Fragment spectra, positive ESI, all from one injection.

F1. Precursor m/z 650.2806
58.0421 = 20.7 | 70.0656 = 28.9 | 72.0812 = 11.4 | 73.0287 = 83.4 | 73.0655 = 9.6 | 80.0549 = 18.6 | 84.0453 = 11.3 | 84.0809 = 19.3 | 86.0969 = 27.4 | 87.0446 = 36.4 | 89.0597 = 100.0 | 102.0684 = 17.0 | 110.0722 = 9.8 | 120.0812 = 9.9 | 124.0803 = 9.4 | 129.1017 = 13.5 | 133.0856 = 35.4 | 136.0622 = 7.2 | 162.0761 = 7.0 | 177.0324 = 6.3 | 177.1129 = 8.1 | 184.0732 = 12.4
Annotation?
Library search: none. No confident formula. Fragments with one fitting formula: 136.0622 C5H6N5+, 120.0812 C8H10N+, 89.0597 C4H9O2+, 87.0446 C4H7O2+, 86.0969 C5H12N+, 84.0809 C5H10N+, 84.0453 C4H6NO+, 73.0655 C4H9O+, 73.0287 C3H5O2+, 72.0812 C4H10N+, 70.0656 C4H8N+. Commonly read as 89.0597 (polyethylene glycol unit), 84.0809 (lysine or pipecolate immonium), 70.0656 (proline immonium), though other structures fit.

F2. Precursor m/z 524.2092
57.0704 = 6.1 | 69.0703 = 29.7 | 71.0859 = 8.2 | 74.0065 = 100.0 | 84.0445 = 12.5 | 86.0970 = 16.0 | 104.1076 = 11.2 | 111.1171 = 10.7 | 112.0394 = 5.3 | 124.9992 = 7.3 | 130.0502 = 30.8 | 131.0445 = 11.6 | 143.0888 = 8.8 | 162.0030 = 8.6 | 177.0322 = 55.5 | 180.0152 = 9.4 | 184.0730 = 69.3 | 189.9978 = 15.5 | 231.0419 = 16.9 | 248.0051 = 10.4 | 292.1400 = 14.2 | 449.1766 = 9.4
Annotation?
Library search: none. No confident formula. Fragments with one fitting formula: 130.0502 C5H8NO3+, 112.0394 C5H6NO2+, 111.1171 C8H15+, 104.1076 C5H14NO+, 86.0970 C5H12N+, 84.0445 C4H6NO+, 71.0859 C5H11+, 69.0703 C5H9+, 57.0704 C4H9+.

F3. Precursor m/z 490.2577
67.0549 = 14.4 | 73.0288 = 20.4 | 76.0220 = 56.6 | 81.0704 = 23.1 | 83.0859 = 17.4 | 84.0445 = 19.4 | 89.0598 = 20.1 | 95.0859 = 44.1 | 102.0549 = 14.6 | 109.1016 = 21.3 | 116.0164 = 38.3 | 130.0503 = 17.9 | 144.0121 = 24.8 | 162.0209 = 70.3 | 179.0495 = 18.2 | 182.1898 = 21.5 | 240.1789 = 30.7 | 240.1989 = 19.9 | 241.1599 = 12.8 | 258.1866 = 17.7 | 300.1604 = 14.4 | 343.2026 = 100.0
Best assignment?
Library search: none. No confident formula. Fragments with one fitting formula: 130.0503 C5H8NO3+, 109.1016 C8H13+, 102.0549 C4H8NO2+, 95.0859 C7H11+, 89.0598 C4H9O2+, 84.0445 C4H6NO+, 83.0859 C6H11+, 81.0704 C6H9+, 73.0288 C3H5O2+, 67.0549 C5H7+. Commonly read as 89.0598 (polyethylene glycol unit), 84.0445 (glutamate or glutamine fragment), though other structures fit.

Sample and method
Study organism: Rattus norvegicus
Mass spectrometer: Thermo Q Exactive HF-X Orbitrap
Method: positive ion mode, reversed phase HSS T3
This injection: material: Rat H9C2 cell line; chromatography: Reversed phase; ACQUITY UPLC HSS T3 (100 x 2.1mm,1.8um)
Study: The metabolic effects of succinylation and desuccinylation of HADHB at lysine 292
